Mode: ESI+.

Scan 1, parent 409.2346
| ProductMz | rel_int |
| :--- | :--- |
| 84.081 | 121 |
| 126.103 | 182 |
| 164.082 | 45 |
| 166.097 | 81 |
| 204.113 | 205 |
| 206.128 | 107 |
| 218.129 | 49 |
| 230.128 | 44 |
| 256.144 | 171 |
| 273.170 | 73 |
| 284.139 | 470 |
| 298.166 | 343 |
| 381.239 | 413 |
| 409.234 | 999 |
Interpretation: Low-mass fragments fit 166.097 C8H12N3O+, 84.081 C5H10N+. No confident formula. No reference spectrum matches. Observed at 2.1 min.

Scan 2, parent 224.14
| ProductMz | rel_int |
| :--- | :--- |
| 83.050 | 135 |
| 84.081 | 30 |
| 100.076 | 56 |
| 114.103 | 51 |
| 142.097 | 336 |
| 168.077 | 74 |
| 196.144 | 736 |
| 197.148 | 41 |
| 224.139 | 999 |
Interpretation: Low-mass fragments fit 168.077 C7H10N3O2+, 142.097 C6H12N3O+, 114.103 C5H12N3+, 100.076 C5H10NO+, 83.050 C5H7O+. No confident formula. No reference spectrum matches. Observed at 2.1 min.

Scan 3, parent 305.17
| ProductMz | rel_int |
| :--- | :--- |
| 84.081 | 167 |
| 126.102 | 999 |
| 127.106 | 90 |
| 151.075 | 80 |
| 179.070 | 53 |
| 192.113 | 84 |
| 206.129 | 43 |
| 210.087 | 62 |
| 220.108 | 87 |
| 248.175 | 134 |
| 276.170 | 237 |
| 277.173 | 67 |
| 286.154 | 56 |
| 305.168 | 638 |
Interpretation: Low-mass fragments fit 84.081 C5H10N+. No confident formula. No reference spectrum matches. Observed at 2.2 min.

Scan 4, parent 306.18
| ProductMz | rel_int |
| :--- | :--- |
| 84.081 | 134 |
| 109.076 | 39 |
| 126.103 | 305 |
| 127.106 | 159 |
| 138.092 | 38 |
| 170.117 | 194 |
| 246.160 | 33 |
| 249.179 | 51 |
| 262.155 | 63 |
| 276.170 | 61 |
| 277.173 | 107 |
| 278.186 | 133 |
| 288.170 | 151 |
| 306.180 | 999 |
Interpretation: Low-mass fragments fit 138.092 C8H12NO+, 109.076 C6H9N2+, 84.081 C5H10N+. No confident formula. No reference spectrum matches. Observed at 2.2 min.

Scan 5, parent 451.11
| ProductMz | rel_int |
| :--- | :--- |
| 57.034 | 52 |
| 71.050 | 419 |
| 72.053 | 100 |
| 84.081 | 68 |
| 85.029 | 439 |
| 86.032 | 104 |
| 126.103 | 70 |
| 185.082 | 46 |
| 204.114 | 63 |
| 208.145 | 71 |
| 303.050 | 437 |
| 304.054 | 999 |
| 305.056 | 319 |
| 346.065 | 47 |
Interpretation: Low-mass fragments fit 85.029 C4H5O2+, 84.081 C5H10N+, 71.050 C4H7O+, 57.034 C3H5O+. No confident formula. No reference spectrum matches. Observed at 2.2 min.

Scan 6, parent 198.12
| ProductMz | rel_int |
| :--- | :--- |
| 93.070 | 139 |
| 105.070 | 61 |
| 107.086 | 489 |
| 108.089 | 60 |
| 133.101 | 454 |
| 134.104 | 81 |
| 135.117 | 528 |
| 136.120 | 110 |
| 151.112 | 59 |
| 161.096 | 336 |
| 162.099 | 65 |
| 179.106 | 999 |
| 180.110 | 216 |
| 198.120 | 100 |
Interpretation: [M+H]+ of C11H16O3, probably Loliolide, CC1(C)CC(O)CC2(C)OC(=O)C=C12. The selected precursor is its M+1 isotope peak. Confidence 0.79. Observed at 2.3 min.

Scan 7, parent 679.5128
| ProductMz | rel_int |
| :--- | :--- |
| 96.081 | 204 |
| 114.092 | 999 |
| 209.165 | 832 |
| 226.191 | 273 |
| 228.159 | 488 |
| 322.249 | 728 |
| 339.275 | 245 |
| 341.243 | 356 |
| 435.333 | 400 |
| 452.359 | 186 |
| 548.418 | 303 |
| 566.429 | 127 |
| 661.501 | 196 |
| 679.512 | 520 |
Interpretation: Low-mass fragments fit 114.092 C6H12NO+, 96.081 C6H10N+. No confident formula. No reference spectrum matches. Observed at 2.3 min.

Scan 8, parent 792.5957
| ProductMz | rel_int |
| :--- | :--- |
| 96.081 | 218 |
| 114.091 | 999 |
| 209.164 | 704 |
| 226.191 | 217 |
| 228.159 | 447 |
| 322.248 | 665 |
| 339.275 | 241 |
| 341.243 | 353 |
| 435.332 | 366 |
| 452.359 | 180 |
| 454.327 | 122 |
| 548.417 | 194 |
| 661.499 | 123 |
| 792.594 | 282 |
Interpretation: Low-mass fragments fit 114.091 C6H12NO+, 96.081 C6H10N+. No confident formula. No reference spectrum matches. Observed at 2.4 min.

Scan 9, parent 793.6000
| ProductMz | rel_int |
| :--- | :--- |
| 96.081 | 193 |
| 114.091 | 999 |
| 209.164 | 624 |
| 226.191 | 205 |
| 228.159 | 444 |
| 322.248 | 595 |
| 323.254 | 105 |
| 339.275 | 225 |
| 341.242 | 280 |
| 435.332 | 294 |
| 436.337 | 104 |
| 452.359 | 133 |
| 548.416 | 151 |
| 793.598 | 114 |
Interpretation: Low-mass fragments fit 114.091 C6H12NO+, 96.081 C6H10N+. No confident formula. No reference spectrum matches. Observed at 2.4 min.

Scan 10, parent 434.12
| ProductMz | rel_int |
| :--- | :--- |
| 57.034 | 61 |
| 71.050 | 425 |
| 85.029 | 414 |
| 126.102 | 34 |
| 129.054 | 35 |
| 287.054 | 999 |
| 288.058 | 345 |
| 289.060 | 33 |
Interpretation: Low-mass fragments fit 85.029 C4H5O2+, 71.050 C4H7O+, 57.034 C3H5O+. No confident formula. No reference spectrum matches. Observed at 2.4 min.

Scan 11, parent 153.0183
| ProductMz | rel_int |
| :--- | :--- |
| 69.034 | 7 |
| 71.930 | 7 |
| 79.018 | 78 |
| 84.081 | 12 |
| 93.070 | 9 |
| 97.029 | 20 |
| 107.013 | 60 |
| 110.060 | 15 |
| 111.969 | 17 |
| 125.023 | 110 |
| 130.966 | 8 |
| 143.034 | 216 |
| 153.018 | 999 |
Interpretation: Low-mass fragments fit 125.023 C6H5O3+, 97.029 C5H5O2+, 79.018 C5H3O+. No confident formula. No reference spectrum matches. Observed at 2.6 min.

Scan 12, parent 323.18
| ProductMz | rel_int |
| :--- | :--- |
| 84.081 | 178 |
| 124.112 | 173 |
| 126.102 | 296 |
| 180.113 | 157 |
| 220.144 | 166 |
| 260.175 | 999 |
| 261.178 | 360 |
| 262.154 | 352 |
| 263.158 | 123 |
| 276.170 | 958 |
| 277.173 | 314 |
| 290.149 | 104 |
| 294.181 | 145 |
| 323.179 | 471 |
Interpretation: Best ion formula, uncertain: C16H24N3O4+. The selected precursor is its M+1 isotope peak. Confidence 0.67. Observed at 2.6 min.

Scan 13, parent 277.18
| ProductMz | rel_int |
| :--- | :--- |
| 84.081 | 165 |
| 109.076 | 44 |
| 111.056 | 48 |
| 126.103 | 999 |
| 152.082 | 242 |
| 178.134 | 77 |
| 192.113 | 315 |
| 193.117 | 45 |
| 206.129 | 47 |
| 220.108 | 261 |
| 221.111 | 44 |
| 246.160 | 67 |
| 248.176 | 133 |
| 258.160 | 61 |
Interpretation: Low-mass fragments fit 84.081 C5H10N+. No confident formula. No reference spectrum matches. Observed at 2.6 min.

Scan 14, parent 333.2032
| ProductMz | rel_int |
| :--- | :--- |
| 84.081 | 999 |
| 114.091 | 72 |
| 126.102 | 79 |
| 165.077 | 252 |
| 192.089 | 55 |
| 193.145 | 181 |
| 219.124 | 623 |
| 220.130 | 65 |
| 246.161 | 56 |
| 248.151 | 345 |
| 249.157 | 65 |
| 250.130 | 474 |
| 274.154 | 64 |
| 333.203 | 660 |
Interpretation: Low-mass fragments fit 84.081 C5H10N+. No confident formula. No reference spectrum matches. Observed at 2.7 min.

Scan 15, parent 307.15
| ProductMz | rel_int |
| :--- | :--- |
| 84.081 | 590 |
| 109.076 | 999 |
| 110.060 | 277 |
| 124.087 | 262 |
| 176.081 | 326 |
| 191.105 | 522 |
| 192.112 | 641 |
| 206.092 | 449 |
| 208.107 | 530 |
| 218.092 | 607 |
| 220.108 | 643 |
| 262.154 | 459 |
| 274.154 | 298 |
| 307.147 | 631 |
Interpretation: Low-mass fragments fit 124.087 C6H10N3+, 110.060 C6H8NO+, 109.076 C6H9N2+, 84.081 C5H10N+. No confident formula. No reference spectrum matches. Observed at 2.7 min.

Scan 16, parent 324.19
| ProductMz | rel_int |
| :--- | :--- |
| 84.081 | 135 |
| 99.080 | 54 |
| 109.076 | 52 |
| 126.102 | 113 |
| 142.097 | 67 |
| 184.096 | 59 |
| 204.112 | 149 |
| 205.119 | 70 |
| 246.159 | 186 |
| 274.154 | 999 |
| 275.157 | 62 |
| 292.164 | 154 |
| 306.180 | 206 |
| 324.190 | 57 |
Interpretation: Low-mass fragments fit 109.076 C6H9N2+, 99.080 C6H11O+, 84.081 C5H10N+. No confident formula. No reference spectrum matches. Observed at 2.7 min.

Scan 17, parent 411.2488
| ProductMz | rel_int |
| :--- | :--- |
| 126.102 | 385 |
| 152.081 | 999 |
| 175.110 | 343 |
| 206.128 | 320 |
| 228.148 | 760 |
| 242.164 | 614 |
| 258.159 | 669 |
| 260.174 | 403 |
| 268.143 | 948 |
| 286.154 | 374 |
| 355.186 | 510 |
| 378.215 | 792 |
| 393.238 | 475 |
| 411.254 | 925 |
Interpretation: No confident formula. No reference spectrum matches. Observed at 2.8 min.

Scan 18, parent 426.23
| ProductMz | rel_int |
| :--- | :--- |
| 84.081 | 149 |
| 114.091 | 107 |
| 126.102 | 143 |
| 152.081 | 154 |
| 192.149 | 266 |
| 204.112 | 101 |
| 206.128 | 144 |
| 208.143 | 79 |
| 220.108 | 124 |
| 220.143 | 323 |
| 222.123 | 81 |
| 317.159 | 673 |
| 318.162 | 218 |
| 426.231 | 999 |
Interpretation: Low-mass fragments fit 84.081 C5H10N+. No confident formula. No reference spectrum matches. Observed at 2.8 min.

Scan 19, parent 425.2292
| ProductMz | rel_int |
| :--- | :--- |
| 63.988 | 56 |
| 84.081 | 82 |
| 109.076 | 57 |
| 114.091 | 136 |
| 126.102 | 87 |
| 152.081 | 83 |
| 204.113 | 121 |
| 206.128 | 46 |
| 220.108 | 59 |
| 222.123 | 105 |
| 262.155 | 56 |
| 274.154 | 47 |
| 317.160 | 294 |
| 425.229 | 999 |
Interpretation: Low-mass fragments fit 152.081 C7H10N3O+, 114.091 C6H12NO+, 109.076 C6H9N2+, 84.081 C5H10N+. No confident formula. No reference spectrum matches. Observed at 2.8 min.

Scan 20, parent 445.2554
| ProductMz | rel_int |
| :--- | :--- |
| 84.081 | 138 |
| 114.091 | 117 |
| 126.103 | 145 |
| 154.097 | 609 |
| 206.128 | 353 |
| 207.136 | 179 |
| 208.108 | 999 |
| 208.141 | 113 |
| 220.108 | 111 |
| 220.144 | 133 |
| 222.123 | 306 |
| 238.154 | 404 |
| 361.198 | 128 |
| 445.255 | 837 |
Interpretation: Low-mass fragments fit 154.097 C7H12N3O+, 114.091 C6H12NO+, 84.081 C5H10N+. No confident formula. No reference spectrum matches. Observed at 2.8 min.

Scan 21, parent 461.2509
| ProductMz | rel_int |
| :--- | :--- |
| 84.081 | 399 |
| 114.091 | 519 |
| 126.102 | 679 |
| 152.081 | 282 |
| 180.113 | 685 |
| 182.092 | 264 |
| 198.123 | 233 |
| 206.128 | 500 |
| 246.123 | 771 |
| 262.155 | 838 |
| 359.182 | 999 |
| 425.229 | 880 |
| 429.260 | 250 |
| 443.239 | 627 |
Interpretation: Low-mass fragments fit 152.081 C7H10N3O+, 114.091 C6H12NO+, 84.081 C5H10N+. No confident formula. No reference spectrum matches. Observed at 2.8 min.

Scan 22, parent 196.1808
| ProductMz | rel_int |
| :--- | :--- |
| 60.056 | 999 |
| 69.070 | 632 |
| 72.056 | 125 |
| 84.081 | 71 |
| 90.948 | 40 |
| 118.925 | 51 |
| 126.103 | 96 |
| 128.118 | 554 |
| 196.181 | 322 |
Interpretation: Low-mass fragments fit 128.118 C6H14N3+, 84.081 C5H10N+, 69.070 C5H9+. No confident formula. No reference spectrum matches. Observed at 2.9 min.

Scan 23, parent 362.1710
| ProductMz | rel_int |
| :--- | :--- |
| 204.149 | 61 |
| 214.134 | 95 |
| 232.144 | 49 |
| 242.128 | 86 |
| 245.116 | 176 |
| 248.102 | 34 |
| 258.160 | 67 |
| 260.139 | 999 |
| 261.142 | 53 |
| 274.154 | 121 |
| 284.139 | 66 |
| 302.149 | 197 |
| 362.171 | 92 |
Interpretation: No confident formula. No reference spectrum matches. Observed at 2.9 min.

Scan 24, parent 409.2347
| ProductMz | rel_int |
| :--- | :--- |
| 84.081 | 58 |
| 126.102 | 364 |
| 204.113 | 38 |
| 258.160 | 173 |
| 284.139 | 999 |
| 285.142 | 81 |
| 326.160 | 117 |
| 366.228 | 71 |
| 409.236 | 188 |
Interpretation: Low-mass fragments fit 84.081 C5H10N+. No confident formula. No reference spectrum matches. Observed at 2.9 min.

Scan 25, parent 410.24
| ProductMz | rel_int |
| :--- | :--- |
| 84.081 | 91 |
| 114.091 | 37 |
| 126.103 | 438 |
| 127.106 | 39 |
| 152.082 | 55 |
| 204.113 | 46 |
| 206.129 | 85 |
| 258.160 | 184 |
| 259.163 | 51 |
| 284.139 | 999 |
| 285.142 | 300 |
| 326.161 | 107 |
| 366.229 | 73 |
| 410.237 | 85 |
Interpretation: Low-mass fragments fit 152.082 C7H10N3O+, 84.081 C5H10N+. No confident formula. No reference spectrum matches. Observed at 2.9 min.

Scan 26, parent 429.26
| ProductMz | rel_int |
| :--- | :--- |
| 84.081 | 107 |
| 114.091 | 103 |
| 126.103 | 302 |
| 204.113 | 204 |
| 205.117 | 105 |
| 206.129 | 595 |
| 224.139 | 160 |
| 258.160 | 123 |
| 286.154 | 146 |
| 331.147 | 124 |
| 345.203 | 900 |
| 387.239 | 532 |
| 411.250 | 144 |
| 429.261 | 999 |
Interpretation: Low-mass fragments fit 114.091 C6H12NO+, 84.081 C5H10N+. No confident formula. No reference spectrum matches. Observed at 2.9 min.

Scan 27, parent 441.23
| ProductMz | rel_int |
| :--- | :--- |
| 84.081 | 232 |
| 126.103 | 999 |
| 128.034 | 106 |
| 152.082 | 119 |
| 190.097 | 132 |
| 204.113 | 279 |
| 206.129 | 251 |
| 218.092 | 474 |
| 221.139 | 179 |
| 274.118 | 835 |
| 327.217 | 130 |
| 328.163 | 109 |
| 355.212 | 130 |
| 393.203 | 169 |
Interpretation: Low-mass fragments fit 152.082 C7H10N3O+, 128.034 C5H6NO3+, 84.081 C5H10N+. No confident formula. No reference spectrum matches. Observed at 2.9 min.

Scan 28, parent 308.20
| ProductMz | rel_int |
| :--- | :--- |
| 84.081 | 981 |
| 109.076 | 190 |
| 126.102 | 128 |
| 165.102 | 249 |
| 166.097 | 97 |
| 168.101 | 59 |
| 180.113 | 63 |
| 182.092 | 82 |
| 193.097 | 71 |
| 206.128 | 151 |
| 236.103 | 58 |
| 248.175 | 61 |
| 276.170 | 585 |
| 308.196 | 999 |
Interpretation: Low-mass fragments fit 84.081 C5H10N+. No confident formula. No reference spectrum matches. Observed at 3.0 min.

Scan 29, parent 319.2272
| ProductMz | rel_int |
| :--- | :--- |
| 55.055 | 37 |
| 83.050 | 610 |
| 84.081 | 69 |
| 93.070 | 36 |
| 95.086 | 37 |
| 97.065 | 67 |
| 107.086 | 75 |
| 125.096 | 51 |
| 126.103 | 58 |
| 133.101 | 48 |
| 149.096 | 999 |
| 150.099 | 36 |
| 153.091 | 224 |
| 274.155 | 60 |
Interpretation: Low-mass fragments fit 107.086 C8H11+, 97.065 C6H9O+, 84.081 C5H10N+, 83.050 C5H7O+. No confident formula. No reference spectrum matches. Observed at 3.0 min.

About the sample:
Sample origin: Euphorbiaceae
Instrument: Q-Exactive Plus
Preparation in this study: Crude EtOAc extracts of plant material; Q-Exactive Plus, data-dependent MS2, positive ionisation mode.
Method: Q-Exactive Plus, ddMS2, positive mode
Extract: ethyl acetate
Setting: New Caledonia
Material: plant crude extract
Study: New Caledonian Euphorbiaceae part1
Tags: euphorbiaceae, new-caledonia
